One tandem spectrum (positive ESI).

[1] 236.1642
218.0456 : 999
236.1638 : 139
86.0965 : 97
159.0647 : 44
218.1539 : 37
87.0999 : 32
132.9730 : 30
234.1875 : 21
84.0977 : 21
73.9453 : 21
Ion formula C14H22NO2+; adduct and structure open. This scan alone may not settle the call. Much of the strong signal is not assigned to this ion. Observed at 677 s.

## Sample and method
Instrument: Q Exactive HF
Study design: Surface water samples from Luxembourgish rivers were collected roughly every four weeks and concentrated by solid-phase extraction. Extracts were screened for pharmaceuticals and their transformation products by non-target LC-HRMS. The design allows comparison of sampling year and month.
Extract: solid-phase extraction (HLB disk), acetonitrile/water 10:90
Method: LC-HRMS Q Exactive HF, positive mode
Setting: river, Luxembourg monitoring
Material: river surface water
Study: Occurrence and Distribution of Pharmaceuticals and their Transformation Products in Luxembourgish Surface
